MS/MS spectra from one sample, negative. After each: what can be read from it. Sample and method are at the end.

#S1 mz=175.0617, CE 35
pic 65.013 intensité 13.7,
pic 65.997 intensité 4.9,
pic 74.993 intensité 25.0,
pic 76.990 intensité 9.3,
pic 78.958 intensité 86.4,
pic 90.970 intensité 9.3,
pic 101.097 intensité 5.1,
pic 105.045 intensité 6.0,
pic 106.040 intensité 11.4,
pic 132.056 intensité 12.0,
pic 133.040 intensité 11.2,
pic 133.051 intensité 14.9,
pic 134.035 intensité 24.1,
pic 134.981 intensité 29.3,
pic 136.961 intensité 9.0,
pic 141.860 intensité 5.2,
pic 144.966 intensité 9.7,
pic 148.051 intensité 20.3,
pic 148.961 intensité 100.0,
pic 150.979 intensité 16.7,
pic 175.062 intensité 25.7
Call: Losses from the precursor: HCN to 148.051, C2H2O to 133.051, HNCO to 132.056. Best ion formula, uncertain: C8H7N4O-. This scan alone may not settle the call. Some main peaks are unassigned, so the spectrum may be mixed. tR 9.6 min.

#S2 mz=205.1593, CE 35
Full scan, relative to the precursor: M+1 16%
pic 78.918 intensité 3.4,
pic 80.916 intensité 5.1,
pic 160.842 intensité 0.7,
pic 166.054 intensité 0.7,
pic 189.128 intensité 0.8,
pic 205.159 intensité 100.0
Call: Best ion formula, uncertain: C14H21O-. This scan alone may not settle the call. tR 9.6 min.

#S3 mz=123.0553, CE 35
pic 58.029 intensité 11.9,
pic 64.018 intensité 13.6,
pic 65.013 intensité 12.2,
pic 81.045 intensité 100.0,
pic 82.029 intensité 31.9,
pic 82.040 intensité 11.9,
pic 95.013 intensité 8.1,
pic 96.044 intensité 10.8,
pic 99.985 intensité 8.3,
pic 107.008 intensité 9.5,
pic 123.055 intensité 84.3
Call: Losses from the precursor: HCN to 96.044, C2H2O to 81.045. tR 9.8 min.

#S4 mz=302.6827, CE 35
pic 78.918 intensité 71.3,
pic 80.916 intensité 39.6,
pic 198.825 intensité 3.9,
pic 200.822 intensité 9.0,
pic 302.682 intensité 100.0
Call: Likely inorganic or metal-containing ion. tR 9.5 min.

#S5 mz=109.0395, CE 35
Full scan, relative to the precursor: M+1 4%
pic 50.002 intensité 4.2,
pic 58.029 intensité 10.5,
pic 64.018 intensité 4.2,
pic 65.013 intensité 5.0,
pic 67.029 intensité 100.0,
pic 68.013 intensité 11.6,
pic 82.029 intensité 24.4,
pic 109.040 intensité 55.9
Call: Losses from the precursor: HCN to 82.029, C2H2O to 67.029. tR 9.4 min.

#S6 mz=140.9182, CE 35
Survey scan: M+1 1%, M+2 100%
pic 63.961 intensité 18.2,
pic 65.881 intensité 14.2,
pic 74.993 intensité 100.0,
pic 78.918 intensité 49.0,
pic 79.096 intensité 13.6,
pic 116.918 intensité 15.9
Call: Likely inorganic or metal-containing ion. This scan alone may not settle the call. tR 9.4 min.

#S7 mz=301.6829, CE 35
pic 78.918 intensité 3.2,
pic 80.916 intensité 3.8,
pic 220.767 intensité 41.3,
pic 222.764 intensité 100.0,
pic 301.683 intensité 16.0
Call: Likely inorganic or metal-containing ion. tR 9.7 min.

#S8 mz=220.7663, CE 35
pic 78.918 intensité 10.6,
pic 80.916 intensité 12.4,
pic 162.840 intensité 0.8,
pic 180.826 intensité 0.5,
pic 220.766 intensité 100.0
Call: Likely inorganic or metal-containing ion. tR 9.5 min.

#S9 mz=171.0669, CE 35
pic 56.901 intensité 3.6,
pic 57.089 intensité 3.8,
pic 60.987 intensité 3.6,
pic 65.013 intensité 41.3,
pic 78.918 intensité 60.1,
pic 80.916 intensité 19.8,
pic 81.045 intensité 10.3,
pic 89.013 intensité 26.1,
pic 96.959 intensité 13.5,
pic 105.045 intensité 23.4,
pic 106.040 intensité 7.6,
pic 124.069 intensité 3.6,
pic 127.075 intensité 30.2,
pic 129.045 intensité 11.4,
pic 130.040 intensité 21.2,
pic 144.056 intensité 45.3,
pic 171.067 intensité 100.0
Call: Losses from the precursor: HCN to 144.056. Best ion formula, uncertain: C9H7N4-. This spectrum alone may not be enough to confirm it. tR 9.8 min.

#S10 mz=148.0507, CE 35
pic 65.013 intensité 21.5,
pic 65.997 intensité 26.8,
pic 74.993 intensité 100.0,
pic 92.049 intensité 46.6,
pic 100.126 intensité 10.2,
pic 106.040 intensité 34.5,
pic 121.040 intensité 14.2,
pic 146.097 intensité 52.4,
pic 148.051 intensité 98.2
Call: Losses from the precursor: HCN to 121.040, C2H2O to 106.040. tR 9.7 min.

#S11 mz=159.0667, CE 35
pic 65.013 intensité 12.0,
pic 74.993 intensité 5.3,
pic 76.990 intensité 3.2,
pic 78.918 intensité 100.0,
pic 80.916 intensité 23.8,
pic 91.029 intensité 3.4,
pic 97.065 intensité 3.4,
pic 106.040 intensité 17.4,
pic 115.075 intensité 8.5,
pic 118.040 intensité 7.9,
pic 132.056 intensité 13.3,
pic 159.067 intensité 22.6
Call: Best ion formula, uncertain: C8H7N4-. This scan alone may not settle the call. Some main peaks are unassigned, so the spectrum may be mixed. The spectrum may be mixed. tR 9.8 min.

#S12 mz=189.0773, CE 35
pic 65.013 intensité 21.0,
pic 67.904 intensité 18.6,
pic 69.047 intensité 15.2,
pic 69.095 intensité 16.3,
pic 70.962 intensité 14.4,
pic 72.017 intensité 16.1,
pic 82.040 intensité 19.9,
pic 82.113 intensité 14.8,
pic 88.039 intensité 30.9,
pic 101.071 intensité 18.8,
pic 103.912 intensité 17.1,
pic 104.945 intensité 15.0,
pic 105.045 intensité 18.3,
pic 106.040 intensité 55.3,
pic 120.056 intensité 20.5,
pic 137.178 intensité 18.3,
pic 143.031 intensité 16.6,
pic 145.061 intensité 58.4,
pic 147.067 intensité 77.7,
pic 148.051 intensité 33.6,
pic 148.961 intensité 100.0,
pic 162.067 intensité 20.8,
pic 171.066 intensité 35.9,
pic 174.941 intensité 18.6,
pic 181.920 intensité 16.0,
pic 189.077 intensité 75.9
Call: Losses from the precursor: HCN to 162.067, C2H2O to 147.067. tR 9.3 min.

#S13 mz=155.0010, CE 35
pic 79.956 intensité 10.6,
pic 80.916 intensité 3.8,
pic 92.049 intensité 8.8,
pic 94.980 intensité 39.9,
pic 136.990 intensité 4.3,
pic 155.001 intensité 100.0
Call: Likely inorganic or metal-containing ion. tR 9.4 min.

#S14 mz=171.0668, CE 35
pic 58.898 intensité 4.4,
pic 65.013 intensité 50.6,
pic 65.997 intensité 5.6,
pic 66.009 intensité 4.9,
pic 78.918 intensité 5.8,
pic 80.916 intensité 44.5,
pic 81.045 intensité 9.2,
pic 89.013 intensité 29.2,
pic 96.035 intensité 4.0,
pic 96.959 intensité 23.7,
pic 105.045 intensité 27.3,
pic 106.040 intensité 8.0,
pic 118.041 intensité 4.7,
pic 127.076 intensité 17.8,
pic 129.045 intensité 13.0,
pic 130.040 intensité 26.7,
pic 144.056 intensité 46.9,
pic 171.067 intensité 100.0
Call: Losses from the precursor: HCN to 144.056. Best ion formula, uncertain: C9H7N4-. This spectrum alone may not be enough to confirm it. tR 9.3 min.

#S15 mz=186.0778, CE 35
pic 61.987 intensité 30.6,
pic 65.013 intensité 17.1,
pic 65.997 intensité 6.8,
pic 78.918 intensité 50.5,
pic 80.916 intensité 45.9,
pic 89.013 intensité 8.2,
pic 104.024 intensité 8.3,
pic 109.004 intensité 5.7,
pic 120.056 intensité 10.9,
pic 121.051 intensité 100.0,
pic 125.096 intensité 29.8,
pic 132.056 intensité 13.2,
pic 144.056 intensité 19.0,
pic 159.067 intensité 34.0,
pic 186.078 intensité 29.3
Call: Losses from the precursor: HCN to 159.067. Composition C9H8N5-; not identified further. This scan alone may not settle the call. tR 9.8 min.

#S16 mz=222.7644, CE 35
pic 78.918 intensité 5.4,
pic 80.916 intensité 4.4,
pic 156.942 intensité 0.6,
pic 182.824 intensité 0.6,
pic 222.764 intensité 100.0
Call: Likely inorganic or metal-containing ion. tR 9.4 min.

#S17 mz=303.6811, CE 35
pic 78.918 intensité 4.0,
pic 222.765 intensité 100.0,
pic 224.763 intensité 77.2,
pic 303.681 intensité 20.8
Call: Likely inorganic or metal-containing ion. tR 9.3 min.

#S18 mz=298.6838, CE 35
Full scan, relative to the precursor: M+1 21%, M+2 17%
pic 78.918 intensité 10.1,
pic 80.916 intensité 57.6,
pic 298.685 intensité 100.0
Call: Likely inorganic or metal-containing ion. tR 9.3 min.

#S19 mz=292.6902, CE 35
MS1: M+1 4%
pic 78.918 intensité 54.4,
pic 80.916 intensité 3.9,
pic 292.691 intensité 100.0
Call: Likely inorganic or metal-containing ion. tR 9.4 min.

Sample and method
MS platform: Q Exactive
Study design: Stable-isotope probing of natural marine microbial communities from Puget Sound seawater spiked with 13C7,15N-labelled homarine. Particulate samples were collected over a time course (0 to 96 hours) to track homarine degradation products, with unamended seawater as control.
Method: HILIC negative mode DDA
Run type: pooled QC
This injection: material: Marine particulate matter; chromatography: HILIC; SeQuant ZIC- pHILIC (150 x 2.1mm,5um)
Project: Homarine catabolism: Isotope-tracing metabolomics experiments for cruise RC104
